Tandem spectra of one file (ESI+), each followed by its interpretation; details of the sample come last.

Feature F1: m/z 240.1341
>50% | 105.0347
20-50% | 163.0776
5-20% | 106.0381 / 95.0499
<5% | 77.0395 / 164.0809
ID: Candidate ion formulas, none certain: C11H18N3O3+ (score 0.53, explains 81%). If right, neutral C11H17N3O3, [M+H]+. Assuming C11H18N3O3+: assigned ions: 105.0347 C7H5O+, 95.0499 C6H7O+. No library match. tR 4.6 min.

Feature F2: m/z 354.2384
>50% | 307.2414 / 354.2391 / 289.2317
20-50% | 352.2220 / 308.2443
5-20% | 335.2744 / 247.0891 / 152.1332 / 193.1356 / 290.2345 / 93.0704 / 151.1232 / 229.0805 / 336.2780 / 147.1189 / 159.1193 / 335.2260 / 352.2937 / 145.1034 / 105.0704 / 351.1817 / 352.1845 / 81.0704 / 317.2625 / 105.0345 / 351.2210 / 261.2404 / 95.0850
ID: Ion formula probably C18H32N3O4+. The call may need more than this one scan. tR 4.7 min.

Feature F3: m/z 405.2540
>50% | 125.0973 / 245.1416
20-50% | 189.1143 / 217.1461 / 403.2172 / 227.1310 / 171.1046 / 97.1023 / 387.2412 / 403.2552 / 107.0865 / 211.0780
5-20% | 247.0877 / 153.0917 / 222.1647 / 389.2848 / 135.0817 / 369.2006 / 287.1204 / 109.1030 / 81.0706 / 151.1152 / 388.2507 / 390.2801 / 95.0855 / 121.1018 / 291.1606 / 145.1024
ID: Ion formula probably C20H37O8+. tR 4.7 min.

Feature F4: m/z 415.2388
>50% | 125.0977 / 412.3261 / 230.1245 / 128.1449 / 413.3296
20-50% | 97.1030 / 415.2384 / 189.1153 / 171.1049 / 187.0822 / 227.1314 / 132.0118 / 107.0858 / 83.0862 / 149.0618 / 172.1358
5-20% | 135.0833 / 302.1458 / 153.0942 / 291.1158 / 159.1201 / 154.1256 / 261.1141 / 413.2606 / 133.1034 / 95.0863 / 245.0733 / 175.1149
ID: Low-mass fragments fit 128.1449 C8H18N+, 107.0858 C8H11+, 95.0863 C7H11+, 83.0862 C6H11+. No confident formula. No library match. tR 4.8 min.

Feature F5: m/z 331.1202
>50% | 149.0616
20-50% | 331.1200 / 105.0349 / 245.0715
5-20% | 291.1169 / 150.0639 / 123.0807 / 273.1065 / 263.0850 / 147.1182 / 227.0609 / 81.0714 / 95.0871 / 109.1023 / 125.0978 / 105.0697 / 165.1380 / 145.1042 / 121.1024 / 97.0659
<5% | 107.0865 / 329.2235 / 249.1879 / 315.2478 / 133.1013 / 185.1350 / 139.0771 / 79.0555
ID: Ion formula probably C18H19O6+. A better scan would help confirm this. Some main peaks are unassigned, so the spectrum may be mixed. tR 4.8 min.

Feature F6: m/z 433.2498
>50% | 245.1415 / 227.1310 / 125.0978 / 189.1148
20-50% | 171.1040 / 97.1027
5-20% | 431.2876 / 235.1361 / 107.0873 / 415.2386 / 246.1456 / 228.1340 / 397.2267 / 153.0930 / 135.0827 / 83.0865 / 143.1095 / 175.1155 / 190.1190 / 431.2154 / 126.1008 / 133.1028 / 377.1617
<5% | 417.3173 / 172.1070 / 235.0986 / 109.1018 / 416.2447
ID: Mass differences fit H2O to 415.2386, 2 H2O to 397.2267. Low-mass fragments fit 97.1027 C7H13+, 83.0865 C6H11+. No confident formula. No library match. tR 4.8 min.

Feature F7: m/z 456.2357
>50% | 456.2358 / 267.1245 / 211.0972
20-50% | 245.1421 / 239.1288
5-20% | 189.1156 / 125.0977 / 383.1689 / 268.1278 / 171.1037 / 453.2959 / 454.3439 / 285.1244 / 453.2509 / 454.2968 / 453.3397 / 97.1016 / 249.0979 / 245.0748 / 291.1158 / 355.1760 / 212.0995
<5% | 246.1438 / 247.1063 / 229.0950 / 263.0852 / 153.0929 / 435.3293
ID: Low-mass fragments fit 125.0977 C8H13O+, 97.1016 C7H13+. No confident formula. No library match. tR 4.8 min.

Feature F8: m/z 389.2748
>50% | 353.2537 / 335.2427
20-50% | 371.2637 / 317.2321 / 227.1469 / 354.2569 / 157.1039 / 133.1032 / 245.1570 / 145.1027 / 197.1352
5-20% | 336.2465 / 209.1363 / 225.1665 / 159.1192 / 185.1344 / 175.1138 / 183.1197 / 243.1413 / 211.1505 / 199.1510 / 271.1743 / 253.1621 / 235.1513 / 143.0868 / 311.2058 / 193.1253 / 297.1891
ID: Mass differences fit H2O to 371.2637, 2 H2O to 353.2537, 3 H2O to 335.2427. Candidate ion formulas, none certain: C21H41O4S+ (score 0.19, explains 100%). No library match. tR 4.8 min.

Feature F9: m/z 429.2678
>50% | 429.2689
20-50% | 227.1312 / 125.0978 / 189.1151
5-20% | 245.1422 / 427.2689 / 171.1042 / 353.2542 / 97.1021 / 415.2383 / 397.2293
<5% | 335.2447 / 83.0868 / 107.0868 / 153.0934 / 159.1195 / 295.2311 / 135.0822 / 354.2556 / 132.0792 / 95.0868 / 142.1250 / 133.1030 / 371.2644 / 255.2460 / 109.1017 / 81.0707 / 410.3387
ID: Low-mass fragments fit 107.0868 C8H11+, 97.1021 C7H13+, 95.0868 C7H11+, 83.0868 C6H11+. No confident formula. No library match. tR 4.8 min.

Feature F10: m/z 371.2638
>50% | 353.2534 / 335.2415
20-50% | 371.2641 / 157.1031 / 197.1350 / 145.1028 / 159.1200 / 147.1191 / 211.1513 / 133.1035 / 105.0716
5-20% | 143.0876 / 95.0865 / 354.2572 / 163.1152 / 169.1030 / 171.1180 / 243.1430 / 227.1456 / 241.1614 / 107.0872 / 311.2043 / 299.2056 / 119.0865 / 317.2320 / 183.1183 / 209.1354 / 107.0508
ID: Mass differences fit H2O to 353.2534, 2 H2O to 335.2415, 3 H2O to 317.2320. Low-mass fragments fit 95.0865 C7H11+. Candidate ion formulas, none certain: C21H39O3S+ (score 0.19, explains 96%). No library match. tR 4.9 min.

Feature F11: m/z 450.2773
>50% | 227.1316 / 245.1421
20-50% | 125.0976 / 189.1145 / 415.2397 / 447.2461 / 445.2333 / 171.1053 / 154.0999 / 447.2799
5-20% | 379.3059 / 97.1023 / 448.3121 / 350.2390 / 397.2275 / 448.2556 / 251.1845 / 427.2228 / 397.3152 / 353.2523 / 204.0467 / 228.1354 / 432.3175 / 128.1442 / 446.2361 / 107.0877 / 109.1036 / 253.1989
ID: Mass differences fit H2O + NH3 to 415.2397. Low-mass fragments fit 128.1442 C8H18N+, 125.0976 C8H13O+, 97.1023 C7H13+. Candidate ion formulas, none certain: C27H36N3O3+ (score 0.10, explains 71%). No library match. tR 4.9 min.

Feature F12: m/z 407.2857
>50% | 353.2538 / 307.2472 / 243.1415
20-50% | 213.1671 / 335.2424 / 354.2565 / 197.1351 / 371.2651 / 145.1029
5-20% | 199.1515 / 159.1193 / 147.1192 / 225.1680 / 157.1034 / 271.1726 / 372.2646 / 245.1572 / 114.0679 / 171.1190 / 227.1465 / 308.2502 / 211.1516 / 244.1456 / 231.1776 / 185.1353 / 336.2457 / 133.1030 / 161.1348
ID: Mass differences fit 2 H2O to 371.2651, 3 H2O to 353.2538. No confident formula. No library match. tR 4.9 min.

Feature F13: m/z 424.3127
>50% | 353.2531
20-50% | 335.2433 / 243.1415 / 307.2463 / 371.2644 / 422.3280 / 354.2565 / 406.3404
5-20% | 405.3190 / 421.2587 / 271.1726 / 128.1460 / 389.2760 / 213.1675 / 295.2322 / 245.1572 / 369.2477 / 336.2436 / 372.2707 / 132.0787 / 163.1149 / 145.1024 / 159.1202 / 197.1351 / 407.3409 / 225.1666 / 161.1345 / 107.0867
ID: Mass differences fit H2O + NH3 to 389.2760. Low-mass fragments fit 107.0867 C8H11+. No confident formula. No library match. tR 4.9 min.

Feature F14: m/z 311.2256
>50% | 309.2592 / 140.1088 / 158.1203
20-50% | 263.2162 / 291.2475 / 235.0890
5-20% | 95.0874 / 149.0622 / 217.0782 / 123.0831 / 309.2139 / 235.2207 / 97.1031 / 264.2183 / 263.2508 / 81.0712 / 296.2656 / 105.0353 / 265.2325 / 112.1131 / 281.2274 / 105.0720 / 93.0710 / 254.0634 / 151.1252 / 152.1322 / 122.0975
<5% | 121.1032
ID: Low-mass fragments fit 122.0975 C8H12N+, 112.1131 C7H14N+, 93.0710 C7H9+, 81.0712 C6H9+. No confident formula. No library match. tR 4.9 min.

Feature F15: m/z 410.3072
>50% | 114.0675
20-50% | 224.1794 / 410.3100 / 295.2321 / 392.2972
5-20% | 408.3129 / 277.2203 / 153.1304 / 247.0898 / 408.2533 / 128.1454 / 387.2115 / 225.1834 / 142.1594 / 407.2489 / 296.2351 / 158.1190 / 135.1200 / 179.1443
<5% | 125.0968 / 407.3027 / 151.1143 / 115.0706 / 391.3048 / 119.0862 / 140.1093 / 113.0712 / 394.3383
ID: Mass differences fit H2O to 392.2972. Low-mass fragments fit 158.1190 C8H16NO2+, 142.1594 C9H20N+. No confident formula. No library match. tR 5.0 min.

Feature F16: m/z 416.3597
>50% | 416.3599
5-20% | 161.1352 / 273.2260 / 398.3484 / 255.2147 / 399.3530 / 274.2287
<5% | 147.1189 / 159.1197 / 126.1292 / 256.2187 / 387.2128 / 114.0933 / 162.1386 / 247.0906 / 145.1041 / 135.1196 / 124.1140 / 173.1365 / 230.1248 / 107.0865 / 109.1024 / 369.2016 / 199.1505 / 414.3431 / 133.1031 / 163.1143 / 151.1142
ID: Mass differences fit H2O to 398.3484. Low-mass fragments fit 126.1292 C8H16N+, 109.1024 C8H13+, 107.0865 C8H11+. No confident formula. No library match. tR 5.0 min.

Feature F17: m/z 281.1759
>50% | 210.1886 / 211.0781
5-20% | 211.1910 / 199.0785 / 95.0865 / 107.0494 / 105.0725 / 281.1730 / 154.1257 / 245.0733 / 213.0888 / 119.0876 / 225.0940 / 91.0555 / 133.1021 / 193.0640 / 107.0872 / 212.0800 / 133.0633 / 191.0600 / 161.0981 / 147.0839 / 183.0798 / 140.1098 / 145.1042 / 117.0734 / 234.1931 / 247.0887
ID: Low-mass fragments fit 95.0865 C7H11+. No confident formula. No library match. tR 5.1 min.

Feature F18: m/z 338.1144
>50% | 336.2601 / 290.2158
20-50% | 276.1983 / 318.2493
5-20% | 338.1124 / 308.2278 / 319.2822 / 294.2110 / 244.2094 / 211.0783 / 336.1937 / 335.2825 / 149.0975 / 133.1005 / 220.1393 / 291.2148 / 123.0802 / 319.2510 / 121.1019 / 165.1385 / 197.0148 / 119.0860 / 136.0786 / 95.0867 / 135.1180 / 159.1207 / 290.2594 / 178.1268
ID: Low-mass fragments fit 135.1180 C10H15+, 121.1019 C9H13+, 95.0867 C7H11+. No confident formula. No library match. tR 5.1 min.

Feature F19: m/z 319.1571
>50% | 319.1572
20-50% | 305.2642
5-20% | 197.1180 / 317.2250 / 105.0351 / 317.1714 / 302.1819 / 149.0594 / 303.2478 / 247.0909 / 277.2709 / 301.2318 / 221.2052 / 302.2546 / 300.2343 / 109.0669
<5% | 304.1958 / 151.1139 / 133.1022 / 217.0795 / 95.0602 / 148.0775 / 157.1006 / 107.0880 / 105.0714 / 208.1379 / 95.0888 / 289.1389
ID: No confident formula. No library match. tR 5.1 min.

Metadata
Organism or sample type: Homo sapiens
Acquired on: impact
Material: feces
Method: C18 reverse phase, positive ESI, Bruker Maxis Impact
Extract: methanol-water (1:1)
Clinical group: type 1 diabetes
Study: SEED Grants - - Fecal
Tags: GNPS, SEED Grants, Metabolomics, Fecal
Accession: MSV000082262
